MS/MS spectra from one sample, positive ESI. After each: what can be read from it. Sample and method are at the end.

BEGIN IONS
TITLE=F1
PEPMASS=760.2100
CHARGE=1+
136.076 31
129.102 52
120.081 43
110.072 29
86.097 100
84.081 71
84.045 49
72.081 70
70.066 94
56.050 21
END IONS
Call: Fragments with one fitting formula: 136.076 C8H10NO+, 129.102 C6H13N2O+, 120.081 C8H10N+, 110.072 C5H8N3+, 86.097 C5H12N+, 84.081 C5H10N+, 84.045 C4H6NO+, 72.081 C4H10N+, 70.066 C4H8N+, 56.050 C3H6N+. Commonly read as 136.076 (tyrosine immonium), 120.081 (phenylalanine immonium), 110.072 (histidine immonium), though other structures fit. No confident formula. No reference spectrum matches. Eluted at 4.5 min.

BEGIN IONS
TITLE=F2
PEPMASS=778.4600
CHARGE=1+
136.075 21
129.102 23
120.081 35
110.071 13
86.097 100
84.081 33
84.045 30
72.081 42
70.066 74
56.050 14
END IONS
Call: Fragments with one fitting formula: 129.102 C6H13N2O+, 120.081 C8H10N+, 110.071 C5H8N3+, 86.097 C5H12N+, 84.081 C5H10N+, 84.045 C4H6NO+, 72.081 C4H10N+, 70.066 C4H8N+, 56.050 C3H6N+. Commonly read as 120.081 (phenylalanine immonium), 86.097 (leucine or isoleucine immonium), 84.081 (lysine or pipecolate immonium), though other structures fit. No confident formula. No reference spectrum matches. Eluted at 5.0 min.

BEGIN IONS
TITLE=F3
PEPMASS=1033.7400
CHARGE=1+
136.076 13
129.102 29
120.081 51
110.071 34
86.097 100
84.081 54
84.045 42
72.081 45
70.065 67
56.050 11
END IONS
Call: Fragments with one fitting formula: 136.076 C8H10NO+, 129.102 C6H13N2O+, 120.081 C8H10N+, 110.071 C5H8N3+, 86.097 C5H12N+, 84.081 C5H10N+, 84.045 C4H6NO+, 72.081 C4H10N+, 70.065 C4H8N+, 56.050 C3H6N+. Commonly read as 120.081 (phenylalanine immonium), 110.071 (histidine immonium), 86.097 (leucine or isoleucine immonium), though other structures fit. No confident formula. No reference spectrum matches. Eluted at 5.1 min.

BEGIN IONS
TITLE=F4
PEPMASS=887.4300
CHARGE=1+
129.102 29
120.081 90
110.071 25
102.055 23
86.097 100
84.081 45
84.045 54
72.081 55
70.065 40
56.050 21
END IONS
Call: Fragments with one fitting formula: 129.102 C6H13N2O+, 120.081 C8H10N+, 110.071 C5H8N3+, 102.055 C4H8NO2+, 86.097 C5H12N+, 84.081 C5H10N+, 84.045 C4H6NO+, 72.081 C4H10N+, 70.065 C4H8N+, 56.050 C3H6N+. Commonly read as 120.081 (phenylalanine immonium), 110.071 (histidine immonium), 86.097 (leucine or isoleucine immonium), though other structures fit. No confident formula. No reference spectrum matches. Eluted at 5.7 min.

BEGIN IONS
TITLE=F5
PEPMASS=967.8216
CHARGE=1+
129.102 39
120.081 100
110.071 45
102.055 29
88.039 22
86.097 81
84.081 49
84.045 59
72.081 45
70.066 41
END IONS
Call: Fragments with one fitting formula: 129.102 C6H13N2O+, 120.081 C8H10N+, 110.071 C5H8N3+, 102.055 C4H8NO2+, 88.039 C3H6NO2+, 86.097 C5H12N+, 84.081 C5H10N+, 84.045 C4H6NO+, 72.081 C4H10N+, 70.066 C4H8N+. Commonly read as 120.081 (phenylalanine immonium), 110.071 (histidine immonium), 86.097 (leucine or isoleucine immonium), though other structures fit. No confident formula. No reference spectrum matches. Eluted at 5.7 min.

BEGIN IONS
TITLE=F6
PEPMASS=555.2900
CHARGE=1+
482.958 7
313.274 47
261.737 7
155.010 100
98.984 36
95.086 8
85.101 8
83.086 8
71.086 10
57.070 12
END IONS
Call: A weak lead: LPI 16:0, C25H49O12P, [M+H-H2O]+. Confidence 0.64. Eluted at 6.3 min.
Assigned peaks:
- 57.070: C4H9+
- 71.086: C5H11+
- 83.086: C6H11+
- 85.101: C6H13+
- 95.086: C7H11+
- 98.984: H4O4P+
- 155.010: C3H8O5P+
- 313.274: C19H37O3+

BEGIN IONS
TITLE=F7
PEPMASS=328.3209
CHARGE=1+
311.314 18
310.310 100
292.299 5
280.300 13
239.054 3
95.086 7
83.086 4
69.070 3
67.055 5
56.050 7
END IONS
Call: Likely formula C20H41NO2 ([M+H]+, ion C20H42NO2+). Eluted at 6.5 min.

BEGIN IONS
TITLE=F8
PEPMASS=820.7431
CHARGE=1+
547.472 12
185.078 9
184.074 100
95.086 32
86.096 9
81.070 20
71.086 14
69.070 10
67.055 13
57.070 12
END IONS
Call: Fragments with one fitting formula: 95.086 C7H11+, 86.096 C5H12N+, 81.070 C6H9+, 71.086 C5H11+, 69.070 C5H9+, 67.055 C5H7+, 57.070 C4H9+. No confident formula. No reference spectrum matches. Eluted at 8.8 min.

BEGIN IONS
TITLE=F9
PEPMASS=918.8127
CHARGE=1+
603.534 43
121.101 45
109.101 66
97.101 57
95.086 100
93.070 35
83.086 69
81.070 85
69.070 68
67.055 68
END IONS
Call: Best ion formula, uncertain: C57H108NO7+. Eluted at 10.0 min.
Assigned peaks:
- 67.055: C5H7+
- 69.070: C5H9+
- 81.070: C6H9+
- 83.086: C6H11+
- 93.070: C7H9+
- 95.086: C7H11+
- 97.101: C7H13+
- 109.101: C8H13+
- 121.101: C9H13+
- 603.534: C39H71O4+

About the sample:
Sample origin: Mus musculus
Acquired on: Q Exactive
Preparation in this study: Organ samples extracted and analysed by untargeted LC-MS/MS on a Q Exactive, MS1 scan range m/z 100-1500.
Sample: material: brain; sex: female
Data set: ABX 3D Mouse Plates 22-28
Accession: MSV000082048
